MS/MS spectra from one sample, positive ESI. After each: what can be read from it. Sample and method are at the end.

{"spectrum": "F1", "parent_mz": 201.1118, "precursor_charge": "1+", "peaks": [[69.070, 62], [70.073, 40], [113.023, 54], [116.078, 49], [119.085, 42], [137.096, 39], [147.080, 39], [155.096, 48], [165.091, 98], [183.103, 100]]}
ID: Ion C10H17O4+, likely [M+H]+ of C10H16O4; structure open. RT = 2.5 min.
Annotated peaks: 69.070 C5H9+; 113.023 C5H5O3+; 119.085 C9H11+; 137.096 C9H13O+; 147.080 C10H11O+; 165.091 C10H13O2+

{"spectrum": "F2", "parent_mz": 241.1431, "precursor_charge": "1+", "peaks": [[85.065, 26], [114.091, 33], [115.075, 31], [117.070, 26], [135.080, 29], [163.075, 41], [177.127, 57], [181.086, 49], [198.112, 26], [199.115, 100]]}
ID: Ion C13H21O4+, likely [M+H]+ of C13H20O4; structure open. RT = 2.8 min.
Annotated peaks: 85.065 C5H9O+; 115.075 C6H11O2+; 117.070 C9H9+; 135.080 C9H11O+; 163.075 C10H11O2+; 177.127 C12H17O+; 181.086 C10H13O3+

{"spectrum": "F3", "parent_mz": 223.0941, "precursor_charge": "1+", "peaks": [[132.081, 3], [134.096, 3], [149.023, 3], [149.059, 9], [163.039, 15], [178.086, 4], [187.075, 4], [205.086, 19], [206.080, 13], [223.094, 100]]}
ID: Ion formula probably C10H16NaO4+. A better scan would help confirm this. RT = 2.6 min

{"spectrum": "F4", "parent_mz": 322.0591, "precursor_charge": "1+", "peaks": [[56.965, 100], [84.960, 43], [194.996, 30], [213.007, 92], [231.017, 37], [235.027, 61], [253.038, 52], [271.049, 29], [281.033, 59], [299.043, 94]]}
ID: Probably not a sample metabolite as such: calcium adduct ion, CaC13H16NO6+. RT = 2.3 min

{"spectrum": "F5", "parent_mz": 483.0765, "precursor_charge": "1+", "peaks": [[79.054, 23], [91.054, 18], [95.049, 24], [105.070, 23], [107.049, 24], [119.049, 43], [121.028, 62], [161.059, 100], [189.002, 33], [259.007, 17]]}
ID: Candidate ion formulas, none certain: C20H19O14+, score 0.87. If C20H19O14+: peaks explained: 259.007 C9H7O9+, 189.002 C6H5O7+, 161.059 C10H9O2+, 121.028 C7H5O2+, 119.049 C8H7O+, 107.049 C7H7O+, 105.070 C8H9+, 95.049 C6H7O+, 91.054 C7H7+, 79.054 C6H7+. RT = 2.3 min

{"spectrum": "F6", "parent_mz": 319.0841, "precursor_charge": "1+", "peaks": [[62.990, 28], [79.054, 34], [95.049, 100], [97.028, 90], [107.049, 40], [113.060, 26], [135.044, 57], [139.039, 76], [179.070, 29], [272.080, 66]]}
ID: Ion formula probably C13H19O7S+. RT = 2.3 min.
Annotated peaks: 62.990 CH3OS+; 79.054 C6H7+; 95.049 C6H7O+; 97.028 C5H5O2+; 107.049 C7H7O+; 113.060 C6H9O2+; 135.044 C8H7O2+; 139.039 C7H7O3+; 179.070 C10H11O3+

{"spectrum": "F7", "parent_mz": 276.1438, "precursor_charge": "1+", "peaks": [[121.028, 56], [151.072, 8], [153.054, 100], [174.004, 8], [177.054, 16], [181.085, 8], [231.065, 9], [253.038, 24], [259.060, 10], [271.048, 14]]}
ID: Probably not a sample metabolite as such: calcium adduct ion, CaC7H25N4O3Na+. RT = 2.6 min

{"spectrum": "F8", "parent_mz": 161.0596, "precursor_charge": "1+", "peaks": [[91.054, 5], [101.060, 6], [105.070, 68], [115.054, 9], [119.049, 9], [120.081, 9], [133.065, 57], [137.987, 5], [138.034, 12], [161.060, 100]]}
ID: Candidate ion formulas, none certain: C10H9O2+, score 0.93. If C10H9O2+: peaks explained: 133.065 C9H9O+, 119.049 C8H7O+, 115.054 C9H7+, 105.070 C8H9+, 91.054 C7H7+. Losses from the precursor: CO to 133.065, C2H2O to 119.049, CH2O2 to 115.054. RT = 3.0 min

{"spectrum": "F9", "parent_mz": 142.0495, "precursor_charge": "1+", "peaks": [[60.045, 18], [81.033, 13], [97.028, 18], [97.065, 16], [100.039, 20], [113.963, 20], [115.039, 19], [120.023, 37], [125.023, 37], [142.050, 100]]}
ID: Ion formula probably C6H8NO3+. A better scan would help confirm this. RT = 2.8 min

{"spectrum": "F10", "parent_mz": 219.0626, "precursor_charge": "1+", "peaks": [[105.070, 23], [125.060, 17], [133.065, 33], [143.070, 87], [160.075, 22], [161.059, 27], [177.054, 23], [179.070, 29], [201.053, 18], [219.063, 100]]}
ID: Ion C10H12NaO4+, likely [M+Na]+ of C10H12O4; structure open. RT = 2.4 min.
Annotated peaks: 105.070 C8H9+; 125.060 C7H9O2+; 133.065 C9H9O+; 143.070 C7H11O3+; 161.059 C10H9O2+; 177.054 C10H9O3+; 179.070 C10H11O3+; 219.063 C10H12NaO4+ (precursor)

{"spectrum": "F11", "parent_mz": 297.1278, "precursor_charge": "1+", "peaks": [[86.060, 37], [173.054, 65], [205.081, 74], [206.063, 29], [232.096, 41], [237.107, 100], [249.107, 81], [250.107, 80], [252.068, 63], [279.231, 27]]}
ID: Ion formula probably C9H18N6NaO4+. RT = 2.4 min.
Possible structures for C9H18N6O4 [M+Na]+ (probability): COCNc1nc(NCOC)nc(N(CO)CO)n1, p=8%; COCN(COC)c1nc(N)nc(N(CO)CO)n1, p=7%; COCN(CO)c1nc(N)nc(N(CO)COC)n1 (in silico), p=7%; something else, p=78%
Annotated peaks: 86.060 C4H8NO+; 205.081 C6H10N6NaO+; 237.107 C7H14N6NaO2+; 249.107 C8H14N6NaO2+

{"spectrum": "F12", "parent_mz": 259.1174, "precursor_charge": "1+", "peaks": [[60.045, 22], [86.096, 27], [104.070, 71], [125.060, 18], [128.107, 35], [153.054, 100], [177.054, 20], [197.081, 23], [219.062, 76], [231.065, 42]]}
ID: Fragments with one fitting formula: 153.054 C8H9O3+, 128.107 C7H14NO+, 125.060 C7H9O2+, 104.070 C4H10NO2+, 86.096 C5H12N+, 60.045 C2H6NO+. Possible markers: 86.096 (leucine or isoleucine immonium). RT = 2.6 min

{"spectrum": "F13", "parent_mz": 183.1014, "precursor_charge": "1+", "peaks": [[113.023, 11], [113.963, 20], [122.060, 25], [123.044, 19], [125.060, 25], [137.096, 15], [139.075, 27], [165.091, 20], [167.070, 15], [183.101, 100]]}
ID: Ion C10H15O3+, likely [M+H]+ of C10H14O3; structure open. RT = 3.1 min.
Annotated peaks: 113.023 C5H5O3+; 123.044 C7H7O2+; 125.060 C7H9O2+; 137.096 C9H13O+; 139.075 C8H11O2+; 165.091 C10H13O2+; 167.070 C9H11O3+; 183.101 C10H15O3+ (precursor)

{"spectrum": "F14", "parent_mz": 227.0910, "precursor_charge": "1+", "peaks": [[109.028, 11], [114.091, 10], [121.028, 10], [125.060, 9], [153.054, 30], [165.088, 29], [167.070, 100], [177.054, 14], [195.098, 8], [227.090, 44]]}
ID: Ion C11H15O5+, likely [M+H]+ of C11H14O5; structure open. RT = 2.6 min.
Possible structures for C11H14O5 [M+H]+ (probability): Sarracenin, COC(=O)C1=COC2OC3CC1C2C(C)O3, p=18%; COC(=O)C1=COC(C)C2COC(=O)CC12, p=6%; COC(=O)C1=COC2OC3OC(C)CC2C13, p=4%; something else, p=72%
Annotated peaks: 109.028 C6H5O2+; 121.028 C7H5O2+; 125.060 C7H9O2+; 153.054 C8H9O3+; 167.070 C9H11O3+; 177.054 C10H9O3+; 227.090 C11H15O5+ (precursor)

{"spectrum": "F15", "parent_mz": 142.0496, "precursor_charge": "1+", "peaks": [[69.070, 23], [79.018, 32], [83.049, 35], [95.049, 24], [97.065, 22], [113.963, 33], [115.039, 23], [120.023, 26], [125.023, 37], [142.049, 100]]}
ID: Ion formula C6H8NO3+; adduct and structure open. A better scan would help confirm this. RT = 2.4 min

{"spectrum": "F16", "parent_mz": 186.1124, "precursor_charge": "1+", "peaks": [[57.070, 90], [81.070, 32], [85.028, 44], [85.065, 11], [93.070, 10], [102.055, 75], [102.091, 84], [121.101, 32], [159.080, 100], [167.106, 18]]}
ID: Ion C9H16NO3+, likely [M+H]+ of C9H15NO3; structure open. RT = 3.0 min.
Possible structures for C9H15NO3 [M+H]+ (probability): CC(=O)CC(=O)NC(=O)CC(C)C (in silico), p=7%; 2-methyl-N-(3-oxobutanoyl)butanamide, CCC(C)C(=O)NC(=O)CC(C)=O, p=6%; N-(3-oxobutanoyl)pentanamide, CCCCC(=O)NC(=O)CC(C)=O, p=4%; something else, p=83%
Annotated peaks: 57.070 C4H9+; 81.070 C6H9+; 85.028 C4H5O2+; 85.065 C5H9O+; 93.070 C7H9+; 102.055 C4H8NO2+; 102.091 C5H12NO+

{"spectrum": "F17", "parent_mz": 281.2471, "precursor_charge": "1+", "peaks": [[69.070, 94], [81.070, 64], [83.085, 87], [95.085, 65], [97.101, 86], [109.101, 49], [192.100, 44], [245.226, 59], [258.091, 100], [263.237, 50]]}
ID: Losses from the precursor: H2O to 263.237, 2 H2O to 245.226. Fragments with one fitting formula: 109.101 C8H13+, 97.101 C7H13+, 95.085 C7H11+, 83.085 C6H11+, 81.070 C6H9+, 69.070 C5H9+. RT = 3.0 min

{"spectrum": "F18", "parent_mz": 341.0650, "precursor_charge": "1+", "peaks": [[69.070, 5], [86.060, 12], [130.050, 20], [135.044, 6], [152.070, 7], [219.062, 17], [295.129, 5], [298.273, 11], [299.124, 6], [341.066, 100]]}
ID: Ion formula probably C13H18NaO7S+. A better scan would help confirm this. RT = 2.5 min

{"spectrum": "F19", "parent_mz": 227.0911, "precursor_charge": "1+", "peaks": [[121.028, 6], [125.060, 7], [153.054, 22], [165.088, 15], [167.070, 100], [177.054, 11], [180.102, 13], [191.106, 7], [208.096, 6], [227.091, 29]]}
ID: Ion C11H15O5+, likely [M+H]+ of C11H14O5; structure open. RT = 2.8 min.
Possible structures for C11H14O5 [M+H]+ (probability): Sarracenin, COC(=O)C1=COC2OC3CC1C2C(C)O3, p=17%; COC(=O)C1=COC(C)C2COC(=O)CC12, p=6%; COC(=O)C1=COC2OC3OC(C)CC2C13, p=4%; something else, p=73%
Annotated peaks: 121.028 C7H5O2+; 125.060 C7H9O2+; 153.054 C8H9O3+; 167.070 C9H11O3+; 177.054 C10H9O3+; 227.091 C11H15O5+ (precursor)

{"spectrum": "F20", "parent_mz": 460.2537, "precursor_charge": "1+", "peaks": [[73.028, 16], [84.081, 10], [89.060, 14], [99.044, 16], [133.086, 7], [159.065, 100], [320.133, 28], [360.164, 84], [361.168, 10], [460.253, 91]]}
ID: Ion C22H38NO9+, likely [M+H]+ of C22H37NO9; structure open. RT = 3.2 min.
Possible structures for C22H37NO9 [M+H]+ (probability): COC(=O)CCC(=O)OCCOC(=O)CCC(=O)OCCN1C(C)(C)CC(O)CC1(C)C (in silico), p=18%; something else, p=82%
Annotated peaks: 73.028 C3H5O2+; 84.081 C5H10N+; 89.060 C4H9O2+; 99.044 C5H7O2+; 133.086 C6H13O3+; 159.065 C7H11O4+; 320.133 C13H22NO8+; 360.164 C16H26NO8+; 460.253 C22H38NO9+ (precursor)

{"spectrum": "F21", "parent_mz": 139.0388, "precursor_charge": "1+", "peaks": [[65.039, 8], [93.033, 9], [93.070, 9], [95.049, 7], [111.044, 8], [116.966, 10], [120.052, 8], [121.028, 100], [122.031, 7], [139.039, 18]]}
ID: Ion C7H7O3+, likely [M+H]+ of C7H6O3; structure open. RT = 2.4 min.
Possible structures for C7H6O3 [M+H]+ (probability): 3-(furan-2-yl)prop-2-enoic acid, O=C(O)C=Cc1ccco1, p=13%; 5-(2-oxopropylidene)furan-2-one, CC(=O)C=C1C=CC(=O)O1, p=5%; something else, p=82%
Annotated peaks: 65.039 C5H5+; 93.033 C6H5O+; 95.049 C6H7O+; 111.044 C6H7O2+; 121.028 C7H5O2+; 139.039 C7H7O3+ (precursor)

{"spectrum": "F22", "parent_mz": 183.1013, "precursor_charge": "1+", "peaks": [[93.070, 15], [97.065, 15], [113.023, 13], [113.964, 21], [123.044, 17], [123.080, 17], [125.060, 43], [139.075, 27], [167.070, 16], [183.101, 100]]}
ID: Ion C10H15O3+, likely [M+H]+ of C10H14O3; structure open. RT = 2.7 min.
Annotated peaks: 93.070 C7H9+; 97.065 C6H9O+; 113.023 C5H5O3+; 123.044 C7H7O2+; 123.080 C8H11O+; 125.060 C7H9O2+; 139.075 C8H11O2+; 167.070 C9H11O3+; 183.101 C10H15O3+ (precursor)

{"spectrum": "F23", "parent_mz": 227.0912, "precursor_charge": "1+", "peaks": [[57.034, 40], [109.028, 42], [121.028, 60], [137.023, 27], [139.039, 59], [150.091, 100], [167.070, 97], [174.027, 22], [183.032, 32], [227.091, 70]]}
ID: Ion C11H15O5+, likely [M+H]+ of C11H14O5; structure open. RT = 3.2 min.
Possible structures for C11H14O5 [M+H]+ (probability): Sarracenin, COC(=O)C1=COC2OC3CC1C2C(C)O3, p=19%; COC(=O)C1=COC2OC3OC(C)CC2C13, p=6%; (2'-oxodelitpyrone A, CCC(=O)C(O)c1c(OC)cc(=O)oc1C, p=3%; something else, p=72%
Annotated peaks: 57.034 C3H5O+; 109.028 C6H5O2+; 121.028 C7H5O2+; 137.023 C7H5O3+; 139.039 C7H7O3+; 167.070 C9H11O3+; 227.091 C11H15O5+ (precursor)

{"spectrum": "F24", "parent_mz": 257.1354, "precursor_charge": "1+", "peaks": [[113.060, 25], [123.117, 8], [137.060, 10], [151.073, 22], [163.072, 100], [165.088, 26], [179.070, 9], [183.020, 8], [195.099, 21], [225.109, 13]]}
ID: Candidate ion formulas, none certain: C11H22NaO5+, score 0.10. Losses from the precursor: CH4O to 225.109. RT = 2.9 min

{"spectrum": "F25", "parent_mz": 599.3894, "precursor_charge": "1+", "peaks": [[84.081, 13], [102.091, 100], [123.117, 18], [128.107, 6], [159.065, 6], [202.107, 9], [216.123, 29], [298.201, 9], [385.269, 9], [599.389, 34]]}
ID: Candidate ion formulas, none certain: C31H55N2O9+, score 0.45. Fragments with one fitting formula: 159.065 C7H11O4+, 128.107 C7H14NO+, 123.117 C9H15+, 102.091 C5H12NO+, 84.081 C5H10N+. RT = 3.0 min

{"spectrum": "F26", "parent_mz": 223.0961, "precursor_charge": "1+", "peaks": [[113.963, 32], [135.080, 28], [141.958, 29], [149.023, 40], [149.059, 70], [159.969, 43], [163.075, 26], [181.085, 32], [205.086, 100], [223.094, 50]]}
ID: Losses from the precursor: H2O to 205.086, C2H2O to 181.085, C2H4O2 to 163.075. Fragments with one fitting formula: 135.080 C9H11O+. RT = 3.3 min

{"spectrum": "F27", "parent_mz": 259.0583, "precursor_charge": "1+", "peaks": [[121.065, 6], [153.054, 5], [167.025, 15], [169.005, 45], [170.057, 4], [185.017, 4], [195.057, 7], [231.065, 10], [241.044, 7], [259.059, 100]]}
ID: Ion formula probably C14H11O5+. A better scan would help confirm this. RT = 3.3 min

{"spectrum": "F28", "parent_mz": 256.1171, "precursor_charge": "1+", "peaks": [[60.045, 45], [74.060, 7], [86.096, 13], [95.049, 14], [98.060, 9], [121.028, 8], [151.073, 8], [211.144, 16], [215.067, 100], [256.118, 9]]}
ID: Ion formula probably C12H18NO5+. Much of the strong signal is not assigned to this ion. RT = 2.3 min

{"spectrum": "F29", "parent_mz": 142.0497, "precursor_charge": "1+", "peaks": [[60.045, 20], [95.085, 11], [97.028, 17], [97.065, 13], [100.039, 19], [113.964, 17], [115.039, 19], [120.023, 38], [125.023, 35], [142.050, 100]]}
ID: Ion formula probably C6H8NO3+. A better scan would help confirm this. RT = 3.1 min

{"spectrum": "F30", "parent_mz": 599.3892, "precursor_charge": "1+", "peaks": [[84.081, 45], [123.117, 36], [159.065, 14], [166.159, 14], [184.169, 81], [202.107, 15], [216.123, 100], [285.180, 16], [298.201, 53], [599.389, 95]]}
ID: Ion formula probably C31H55N2O9+. RT = 2.7 min.
Annotated peaks: 84.081 C5H10N+; 123.117 C9H15+; 159.065 C7H11O4+; 166.159 C11H20N+; 184.169 C11H22NO+; 202.107 C9H16NO4+; 216.123 C10H18NO4+; 285.180 C14H25N2O4+; 298.201 C16H28NO4+; 599.389 C31H55N2O9+ (precursor)

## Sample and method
Sample origin: Alternaria
Mass spectrometer: Q Exactive
Extract: ethyl acetate
Time: 3 weeks
Material: fungal culture extract
Method: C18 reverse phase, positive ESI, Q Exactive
Title: Chemical and Genetic Fungal Diversity
Accession: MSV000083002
